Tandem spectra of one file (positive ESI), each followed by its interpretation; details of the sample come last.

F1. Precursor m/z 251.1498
strong (>30%): 83.0603 [C4H7N2+] 107.0493 [C7H7O+] 110.0725 136.0763 [C8H10NO+] 178.1325 251.1499 [precursor]
medium (5-30%): 60.0483 77.0404 81.0460 [C4H5N2+] 82.0534 91.0539 [C7H7+] 93.0456 [C5H5N2+] 95.0619 119.0516 138.0653 [C6H8N3O+] 160.0812 166.0585 178.0806 206.1314 223.1060 223.1539 234.1250 [C12H16N3O2+ loss of NH3]
Identity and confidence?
Likely formula C12H18N4O2 ([M+H]+, ion C12H19N4O2+). Likely class: Carboxylic acids and derivatives. Elutes at 103 s.
Ranked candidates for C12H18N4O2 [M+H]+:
  Cyclo(histidyl-leucyl), CC(C)CC1NC(=O)C(Cc2cnc[nH]2)NC1=O: 0.38
  CCC(C)C1NC(=O)C(Cc2cnc[nH]2)NC1=O (in silico): 0.03
  none of these: 0.59

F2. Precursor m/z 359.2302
strong (>30%): 72.0817 [C4H10N+] 84.0455 [C4H6NO+] 86.0968 [C5H12N+] 130.0491 147.0770 [C5H11N2O3+] 185.1637 246.1489 [C15H20NO2+]
medium (5-30%): 55.0563 70.0655 [C4H8N+] 102.0570 175.1242 [C11H15N2+] 179.0826 [C9H11N2O2+] 211.1217 [C11H17NO3+•] 213.1591 [C11H21N2O2+] 229.1166 271.1847 342.2167
weak (<5%): 178.0629 180.0690 323.1345
Best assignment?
Likely formula C16H30N4O5 ([M+H]+, ion C16H31N4O5+). Likely class: Polypeptides. Elutes at 107 s.
Ranked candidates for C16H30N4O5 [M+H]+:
  Val-Leu-Gln, CC(C)CC(NC(=O)C(N)C(C)C)C(=O)NC(CCC(N)=O)C(=O)O: 0.21
  Val-Ile-Gln, CCC(C)C(NC(=O)C(N)C(C)C)C(=O)NC(CCC(N)=O)C(=O)O: 0.12
  none of these: 0.67

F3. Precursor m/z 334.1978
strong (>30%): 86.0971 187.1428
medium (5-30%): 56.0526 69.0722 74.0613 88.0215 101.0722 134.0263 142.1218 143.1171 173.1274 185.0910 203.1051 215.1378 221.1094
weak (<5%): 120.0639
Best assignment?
Ion formula C14H28N3O6+; adduct and structure open. This scan alone may not settle the call. Elutes at 107 s.

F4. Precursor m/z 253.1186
strong (>30%): 120.0818 [C8H10N+]
medium (5-30%): 77.0389 [C6H5+] 85.0296 [C4H5O2+] 103.0553 [C8H7+]
weak (<5%): 91.0567
What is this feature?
[M+H]+ of C12H16N2O4; probably H-Phe-Ser-OH, NC(Cc1ccccc1)C(=O)NC(CO)C(=O)O or a near isomer. Likely class: Carboxylic acids and derivatives. Elutes at 104 s.
Ranked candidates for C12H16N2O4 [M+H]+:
  H-Phe-Ser-OH, NC(Cc1ccccc1)C(=O)NC(CO)C(=O)O: 0.72
  none of these: 0.28

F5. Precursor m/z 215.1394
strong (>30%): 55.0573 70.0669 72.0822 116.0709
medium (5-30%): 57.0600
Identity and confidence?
Best ion formula, uncertain: C10H19N2O3+. This scan alone may not settle the call. Elutes at 107 s.

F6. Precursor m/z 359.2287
strong (>30%): 72.0823 84.0455 [C4H6NO+] 86.0974 [C5H12N+] 130.0502 [C5H8NO3+] 147.0767 [C5H11N2O3+] 185.1651 [C10H21N2O+]
medium (5-30%): 55.0573 69.0729 101.0740 213.1618 260.1624 359.2283 [precursor]
Annotation?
Likely formula C16H30N4O5 ([M+H]+, ion C16H31N4O5+). Likely class: Polypeptides. Elutes at 104 s.
Ranked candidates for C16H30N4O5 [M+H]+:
  Val-Leu-Gln, CC(C)CC(NC(=O)C(N)C(C)C)C(=O)NC(CCC(N)=O)C(=O)O: 0.21
  Val-Ile-Gln, CCC(C)C(NC(=O)C(N)C(C)C)C(=O)NC(CCC(N)=O)C(=O)O: 0.12
  none of these: 0.67

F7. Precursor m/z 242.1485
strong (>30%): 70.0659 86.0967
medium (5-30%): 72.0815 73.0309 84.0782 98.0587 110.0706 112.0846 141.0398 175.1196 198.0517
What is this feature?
Tentative formulas, best first: C11H20N3O3+ (score 0.14, explains 61%). Fragments with one fitting formula: 86.0967 C5H12N+, 72.0815 C4H10N+, 70.0659 C4H8N+. Often a marker: 86.0967 (leucine or isoleucine immonium), 70.0659 (proline immonium); isomers are possible. Elutes at 103 s.

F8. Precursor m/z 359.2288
strong (>30%): 72.0830 84.0449 [C4H6NO+] 86.0968 [C5H12N+] 130.0496 [C5H8NO3+] 147.0768 [C5H11N2O3+] 185.1647 [C10H21N2O+]
medium (5-30%): 69.0710 [C5H9+] 70.0681 173.0925 [C7H13N2O3+] 213.1592 [C11H21N2O2+] 243.1372 246.1472 260.1651 [C14H20N4O+•] 359.2288 [precursor]
Best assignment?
Likely formula C16H30N4O5 ([M+H]+, ion C16H31N4O5+). Elutes at 105 s.
Ranked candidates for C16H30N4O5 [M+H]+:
  Val-Leu-Gln, CC(C)CC(NC(=O)C(N)C(C)C)C(=O)NC(CCC(N)=O)C(=O)O: 0.21
  Val-Ile-Gln, CCC(C)C(NC(=O)C(N)C(C)C)C(=O)NC(CCC(N)=O)C(=O)O: 0.12
  none of these: 0.67

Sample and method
Source given for the study: vinegar
MS platform: Agilent 5977B,  TripleTOF5600
Sample: material: commercial vinegar
Project: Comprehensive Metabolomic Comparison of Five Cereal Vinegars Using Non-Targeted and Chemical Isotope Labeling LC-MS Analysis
